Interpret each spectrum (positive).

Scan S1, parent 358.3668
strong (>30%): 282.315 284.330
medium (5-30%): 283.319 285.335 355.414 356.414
Formula candidates: C22H48NO2+ 0.39. Retention 9.1 min.

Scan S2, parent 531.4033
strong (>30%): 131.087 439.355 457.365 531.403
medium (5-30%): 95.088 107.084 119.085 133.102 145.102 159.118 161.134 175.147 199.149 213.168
Best ion formula, uncertain: C33H55O5+. This scan alone may not settle the call. Retention 8.9 min.

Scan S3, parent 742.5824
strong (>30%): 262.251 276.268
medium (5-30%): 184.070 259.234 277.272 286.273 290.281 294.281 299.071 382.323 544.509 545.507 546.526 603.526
C42H80NO9+; most likely C42H79NO9 as [M+H]+. No structure assigned. (p = 0.86). Retention 9.0 min.

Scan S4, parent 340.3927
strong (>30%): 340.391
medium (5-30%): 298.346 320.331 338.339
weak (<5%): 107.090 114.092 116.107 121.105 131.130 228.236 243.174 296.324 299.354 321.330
Losses from the precursor: C3H6 to 298.346. Small ions: 131.130 C5H15N4+, 114.092 C6H12NO+. Retention 8.9 min.

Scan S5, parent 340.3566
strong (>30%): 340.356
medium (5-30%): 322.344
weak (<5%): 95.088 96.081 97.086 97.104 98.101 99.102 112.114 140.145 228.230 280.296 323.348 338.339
The ion is C22H46NO+. This scan alone may not settle the call. Retention 9.4 min.

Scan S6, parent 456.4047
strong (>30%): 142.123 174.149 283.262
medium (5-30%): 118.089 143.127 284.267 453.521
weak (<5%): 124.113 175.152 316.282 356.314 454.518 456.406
Best ion formula, uncertain: C27H54NO4+. This scan alone may not settle the call. (p = 0.82). Retention 8.7 min.

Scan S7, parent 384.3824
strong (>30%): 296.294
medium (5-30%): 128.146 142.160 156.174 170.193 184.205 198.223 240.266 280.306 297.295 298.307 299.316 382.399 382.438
C24H50NO2+; most likely C24H49NO2 as [M+H]+. No structure assigned. This scan alone may not settle the call. (p = 0.81). Retention 9.0 min.

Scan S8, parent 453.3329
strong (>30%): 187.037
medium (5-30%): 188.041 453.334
Best ion formula, uncertain: C28H46NaO3+. Another ion of the same compound would help confirm this. (p = 0.69). Retention 9.2 min.

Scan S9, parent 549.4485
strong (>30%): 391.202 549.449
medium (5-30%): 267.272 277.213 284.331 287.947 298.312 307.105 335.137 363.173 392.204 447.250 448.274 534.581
The ion is C32H62NaO5+. Another ion of the same compound would help confirm this. Some main peaks are unassigned, so the spectrum may be mixed. Retention 8.7 min.

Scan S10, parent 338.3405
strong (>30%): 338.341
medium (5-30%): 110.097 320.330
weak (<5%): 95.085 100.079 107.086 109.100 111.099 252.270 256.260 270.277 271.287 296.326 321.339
The ion is C22H44NO+. This scan alone may not settle the call. Retention 9.0 min.

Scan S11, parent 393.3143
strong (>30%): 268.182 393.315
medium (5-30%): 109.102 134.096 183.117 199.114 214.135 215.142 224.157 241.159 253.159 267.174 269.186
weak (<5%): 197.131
Best ion formula, uncertain: C28H41O+. This scan alone may not settle the call. (p = 0.76). Retention 9.0 min.
Candidates, with the chance of each: 1alpha,25-dihydroxyvitamin D2, C=C1C(=CC=C2CCCC3(C)C2CCC3C(C)C=CC(C)C(C)(C)O)CC(O)CC1O as [M+H-2H2O]+, p=0.16; ergosta-7,9(11),22-trien-3beta,5beta,6beta-triol, CC(C)C(C)C=CC(C)C1CCC2C3=CC(O)C4(O)CC(O)CCC4(C)C3=CCC21C as [M+H-2H2O]+, p=0.05; C=C(C=CC(C)C1CCC2C3=CC=C4CCCCC4(C)C3CCC21C)C(C)C=O as [M+H]+, p=0.04; not listed, p=0.75

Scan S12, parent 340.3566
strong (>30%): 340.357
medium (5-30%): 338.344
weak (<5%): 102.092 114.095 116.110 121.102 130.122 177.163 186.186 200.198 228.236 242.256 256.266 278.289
C22H46NO+; most likely C22H45NO as [M+H]+. No structure assigned. Retention 8.9 min.

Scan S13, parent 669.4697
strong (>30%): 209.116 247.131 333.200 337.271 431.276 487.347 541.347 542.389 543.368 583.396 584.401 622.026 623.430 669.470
Losses from the precursor: C2H6O to 623.430. Retention 8.7 min.

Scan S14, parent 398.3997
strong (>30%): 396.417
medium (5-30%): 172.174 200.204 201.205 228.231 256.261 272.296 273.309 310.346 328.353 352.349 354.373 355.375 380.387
Best ion formula, uncertain: C25H52NO2+. Some main peaks are unassigned, so the spectrum may be mixed. Retention 9.3 min.

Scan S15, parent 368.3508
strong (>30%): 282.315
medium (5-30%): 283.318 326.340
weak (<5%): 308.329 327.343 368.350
Best ion formula, uncertain: C23H46NO2+. This scan alone may not settle the call. (p = 0.79). Retention 9.0 min.

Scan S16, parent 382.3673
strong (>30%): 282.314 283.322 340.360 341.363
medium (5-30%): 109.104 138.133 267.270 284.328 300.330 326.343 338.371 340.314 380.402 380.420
C24H48NO2+; most likely C24H47NO2 as [M+H]+. No structure assigned. (p = 0.73). Retention 9.3 min.

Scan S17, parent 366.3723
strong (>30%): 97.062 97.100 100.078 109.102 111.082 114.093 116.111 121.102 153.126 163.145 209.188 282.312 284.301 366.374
Main product ions: 121.102 C9H13+, 109.102 C8H13+. Best ion formula, uncertain: C24H48NO+. Retention 8.9 min.

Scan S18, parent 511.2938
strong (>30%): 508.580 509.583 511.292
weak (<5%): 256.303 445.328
The ion is C29H45NaO4P+. Another ion of the same compound would help confirm this. Some main peaks are unassigned, so the spectrum may be mixed. Retention 8.5 min.

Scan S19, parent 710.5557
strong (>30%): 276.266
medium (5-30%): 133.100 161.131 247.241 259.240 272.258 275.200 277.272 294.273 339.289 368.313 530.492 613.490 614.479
Assigned ions: 614.479 C38H64NO5+, 339.289 C21H39O3+, 272.258 C16H34NO2+, 247.241 C18H31+. The ion is C41H76NO8+. Retention 8.8 min.

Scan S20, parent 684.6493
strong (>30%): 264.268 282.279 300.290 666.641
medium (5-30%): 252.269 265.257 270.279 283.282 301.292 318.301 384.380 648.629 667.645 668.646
Fragments: 666.641 C42H84NO4+, 300.290 C18H38NO2+, 282.279 C18H36NO+, 264.268 C18H34N+. Tentatively the lipid Cer 42:0;O4 (C42H85NO5, [M+H]+). (p = 0.53). Retention 9.1 min.

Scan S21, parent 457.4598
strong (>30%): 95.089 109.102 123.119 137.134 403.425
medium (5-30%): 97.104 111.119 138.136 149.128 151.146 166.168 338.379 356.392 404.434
C29H61O3+; most likely C29H60O3 as [M+H]+. No structure assigned. Retention 9.3 min.

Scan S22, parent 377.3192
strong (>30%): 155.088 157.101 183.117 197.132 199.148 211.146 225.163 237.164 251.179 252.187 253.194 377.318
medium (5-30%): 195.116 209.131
Best ion formula, uncertain: C28H41+. (p = 0.73). Retention 8.9 min.
Candidates, with the chance of each: CC(C)C(C)C=CC(C)C1CC=C2C3=C(CCC21C)C1(C)CCC(O)CC1=CC3 as [M+H-H2O]+, p=0.08; CC(C)C(C)C=CC(C)C1CCC2C3=CC=C4C=CCCC4(C)C3=CCC21C as [M+H]+, p=0.07; not listed, p=0.85

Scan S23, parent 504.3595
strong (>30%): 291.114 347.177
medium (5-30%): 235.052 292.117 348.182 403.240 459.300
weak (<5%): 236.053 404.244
Tentatively bis(2,4-ditert-butylphenyl) ethyl phosphite, CCOP(Oc1ccc(C(C)(C)C)cc1C(C)(C)C)Oc1ccc(C(C)(C)C)cc1C(C)(C)C (C30H47O3P, [M+NH4]+). This scan alone may not settle the call. (p = 0.58). Retention 8.5 min.
Candidates for C30H47O3P [M+NH4]+, with the chance of each: bis(2,4-ditert-butylphenyl) ethyl phosphite, CCOP(Oc1ccc(C(C)(C)C)cc1C(C)(C)C)Oc1ccc(C(C)(C)C)cc1C(C)(C)C, p=0.58; not listed, p=0.42

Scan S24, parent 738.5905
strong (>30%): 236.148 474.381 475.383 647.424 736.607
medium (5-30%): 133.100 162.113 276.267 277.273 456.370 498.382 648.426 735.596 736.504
Best ion formula, uncertain: C43H80NO8+. This scan alone may not settle the call. Retention 9.3 min.

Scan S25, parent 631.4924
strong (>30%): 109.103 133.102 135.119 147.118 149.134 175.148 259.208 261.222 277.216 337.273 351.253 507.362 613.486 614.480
Best ion formula, uncertain: C39H67O6+. (p = 0.87). Retention 8.9 min.

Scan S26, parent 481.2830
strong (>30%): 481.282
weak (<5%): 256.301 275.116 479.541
The ion is C28H43NaO3P+. Another ion of the same compound would help confirm this. Retention 8.5 min.

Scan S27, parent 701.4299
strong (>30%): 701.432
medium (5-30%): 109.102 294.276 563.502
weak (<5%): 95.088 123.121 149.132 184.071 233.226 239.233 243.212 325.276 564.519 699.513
Small ions: 149.132 C11H17+, 109.102 C8H13+. Retention 9.2 min.

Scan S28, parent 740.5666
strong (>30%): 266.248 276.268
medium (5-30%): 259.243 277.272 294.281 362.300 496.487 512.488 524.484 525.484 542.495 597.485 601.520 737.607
Fragment formulas: 597.485 C39H65O4+, 276.268 C19H34N+, 266.248 C17H32NO+, 259.243 C19H31+. C42H78NO9+; most likely C42H77NO9 as [M+H]+. No structure assigned. (p = 0.91). Retention 8.8 min.

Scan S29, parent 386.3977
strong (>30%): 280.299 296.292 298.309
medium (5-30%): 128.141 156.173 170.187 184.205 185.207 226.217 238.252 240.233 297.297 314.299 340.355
Best ion formula, uncertain: C24H52NO2+. This scan alone may not settle the call. Some main peaks are unassigned, so the spectrum may be mixed. Retention 9.0 min.

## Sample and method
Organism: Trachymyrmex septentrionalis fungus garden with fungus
Acquired on: maXis
Method: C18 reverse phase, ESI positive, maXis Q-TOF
Strain: JKS1884
Material: fungus garden
Extract: dichloromethane-methanol 2:1
Project: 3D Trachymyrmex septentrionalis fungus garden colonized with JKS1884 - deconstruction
